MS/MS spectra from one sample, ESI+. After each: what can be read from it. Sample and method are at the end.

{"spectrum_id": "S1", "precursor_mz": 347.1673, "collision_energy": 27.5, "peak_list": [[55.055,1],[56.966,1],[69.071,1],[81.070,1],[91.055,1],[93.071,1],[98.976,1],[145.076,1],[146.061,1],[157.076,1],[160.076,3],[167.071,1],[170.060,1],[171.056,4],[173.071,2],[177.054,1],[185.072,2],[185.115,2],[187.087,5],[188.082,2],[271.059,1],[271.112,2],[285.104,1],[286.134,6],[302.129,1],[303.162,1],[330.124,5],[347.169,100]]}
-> Mass differences fit C6H10O5 to 185.115. Low-mass fragments fit 160.076 C10H10NO+, 145.076 C9H9N2+, 81.070 C6H9+, 69.071 C5H9+.

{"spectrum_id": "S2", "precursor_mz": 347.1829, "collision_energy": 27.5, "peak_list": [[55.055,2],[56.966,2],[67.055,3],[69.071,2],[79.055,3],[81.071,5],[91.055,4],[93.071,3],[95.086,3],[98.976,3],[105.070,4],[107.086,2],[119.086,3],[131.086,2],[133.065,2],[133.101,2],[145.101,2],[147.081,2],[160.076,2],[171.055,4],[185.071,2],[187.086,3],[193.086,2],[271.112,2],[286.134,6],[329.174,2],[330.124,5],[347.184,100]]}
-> Low-mass fragments fit 145.101 C11H13+, 133.101 C10H13+, 131.086 C10H11+, 119.086 C9H11+, 107.086 C8H11+, 105.070 C8H9+, 95.086 C7H11+, 93.071 C7H9+, 91.055 C7H7+. Often a marker: 91.055 (benzyl or tropylium); isomers are possible.

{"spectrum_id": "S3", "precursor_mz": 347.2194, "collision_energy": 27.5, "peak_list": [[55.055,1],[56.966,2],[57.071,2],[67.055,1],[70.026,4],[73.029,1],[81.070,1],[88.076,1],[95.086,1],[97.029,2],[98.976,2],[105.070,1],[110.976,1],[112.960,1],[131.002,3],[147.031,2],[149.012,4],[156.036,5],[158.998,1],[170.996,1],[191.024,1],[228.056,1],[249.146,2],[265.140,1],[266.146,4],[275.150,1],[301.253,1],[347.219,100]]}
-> Low-mass fragments fit 105.070 C8H9+, 97.029 C5H5O2+, 95.086 C7H11+, 81.070 C6H9+, 73.029 C3H5O2+, 67.055 C5H7+.

{"spectrum_id": "S4", "precursor_mz": 348.1768, "collision_energy": 27.5, "peak_list": [[56.050,9,"C3H6N+"],[56.966,5],[69.034,6,"C4H5O+"],[69.071,7,"C5H9+"],[74.061,23,"C3H8NO+"],[84.045,10,"C4H6NO+"],[85.029,12,"C4H5O2+"],[86.097,61,"C5H12N+"],[97.029,6,"C5H5O2+"],[98.976,11],[101.072,21,"C4H9N2O+"],[135.044,6,"C8H7O2+"],[136.062,6],[142.123,12,"C8H16NO+"],[143.019,5,"C2H7O7+"],[143.118,5,"C7H15N2O+"],[144.020,6],[146.060,6,"C9H8NO+"],[161.030,7],[162.031,8],[163.039,25,"C9H7O3+ (loss of C5H19N3O4)"],[187.088,6,"C11H11N2O+ (loss of C3H15NO6)"],[187.144,100,"C9H19N2O2+ (loss of C5H7NO5)"],[215.139,19,"C10H19N2O3+ (loss of C4H7NO4)"],[219.017,8],[303.110,7],[331.128,18],[332.140,10]]}
-> Likely formula C14H25N3O7 ([M+H]+, ion C14H26N3O7+).
Chance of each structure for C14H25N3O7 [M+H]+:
- Thr-Ile-Asp, CCC(C)C(NC(=O)C(N)C(C)O)C(=O)NC(CC(=O)O)C(=O)O, p=0.21
- Thr-Leu-Asp, CC(C)CC(NC(=O)C(N)C(C)O)C(=O)NC(CC(=O)O)C(=O)O, p=0.10
- Asp-Thr-Ile, CCC(C)C(NC(=O)C(NC(=O)C(N)CC(=O)O)C(C)O)C(=O)O, p=0.05
- Ile-Thr-Asp, CCC(C)C(N)C(=O)NC(C(=O)NC(CC(=O)O)C(=O)O)C(C)O, p=0.03
- none of these, p=0.61

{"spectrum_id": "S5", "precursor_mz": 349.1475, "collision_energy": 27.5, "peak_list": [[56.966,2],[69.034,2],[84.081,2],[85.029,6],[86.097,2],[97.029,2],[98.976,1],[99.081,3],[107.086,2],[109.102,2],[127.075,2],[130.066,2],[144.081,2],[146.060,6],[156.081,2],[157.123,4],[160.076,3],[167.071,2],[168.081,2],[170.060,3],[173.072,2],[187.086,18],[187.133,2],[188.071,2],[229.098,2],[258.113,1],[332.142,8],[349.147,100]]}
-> Low-mass fragments fit 167.071 C9H11O3+, 160.076 C10H10NO+, 157.123 C9H17O2+, 156.081 C11H10N+, 144.081 C10H10N+, 130.066 C9H8N+, 127.075 C7H11O2+, 109.102 C8H13+, 107.086 C8H11+, 99.081 C6H11O+, 97.029 C5H5O2+, 86.097 C5H12N+, 84.081 C5H10N+.

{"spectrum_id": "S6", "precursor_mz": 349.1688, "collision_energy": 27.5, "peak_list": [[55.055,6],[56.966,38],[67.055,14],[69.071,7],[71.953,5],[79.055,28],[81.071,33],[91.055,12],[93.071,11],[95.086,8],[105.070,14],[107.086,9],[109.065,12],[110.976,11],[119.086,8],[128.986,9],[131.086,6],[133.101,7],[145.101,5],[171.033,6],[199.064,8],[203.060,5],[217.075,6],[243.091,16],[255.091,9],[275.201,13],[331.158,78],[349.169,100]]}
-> Likely calcium adduct ion: CaC18H29O4+.

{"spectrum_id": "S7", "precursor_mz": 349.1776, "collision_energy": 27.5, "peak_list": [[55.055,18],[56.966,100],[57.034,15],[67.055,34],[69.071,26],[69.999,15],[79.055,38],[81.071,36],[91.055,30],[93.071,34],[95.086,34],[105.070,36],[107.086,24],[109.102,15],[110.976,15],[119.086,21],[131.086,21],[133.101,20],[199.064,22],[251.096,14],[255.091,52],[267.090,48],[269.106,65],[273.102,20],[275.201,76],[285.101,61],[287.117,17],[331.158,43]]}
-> Reads as metal adduct ion.

{"spectrum_id": "S8", "precursor_mz": 349.1987, "collision_energy": 27.5, "peak_list": [[55.019,2,"C3H3O+"],[55.055,3,"C4H7+"],[57.034,2,"C3H5O+"],[67.055,6,"C5H7+"],[69.071,4,"C5H9+"],[79.055,5,"C6H7+"],[81.071,9,"C6H9+"],[91.055,7,"C7H7+"],[93.070,5,"C7H9+"],[95.086,4,"C7H11+"],[97.065,2,"C6H9O+"],[105.070,6,"C8H9+"],[107.086,5,"C8H11+"],[109.102,2,"C8H13+"],[117.070,3,"C9H9+"],[119.086,5,"C9H11+"],[121.101,2,"C9H13+"],[131.086,3,"C10H11+"],[133.101,5,"C10H13+"],[145.102,5,"C11H13+"],[147.117,3,"C11H15+"],[149.096,2,"C10H13O+"],[159.117,2,"C12H15+ (loss of C6H15NaO5)"],[173.133,2,"C13H17+ (loss of C5H13NaO5)"],[257.190,3,"C18H25O+ (loss of H5NaO4)"],[275.200,7],[280.128,6],[349.199,100,"C18H30NaO5+ precursor"]]}
-> Likely formula C18H30O5 ([M+Na]+, ion C18H30NaO5+).

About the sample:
Species named by the depositors: Phyllostachys edulis
MS platform: Q Exactive
Dataset: Reference metabolome of Phyllostachys edulis, several tissues, redundant spectra removed
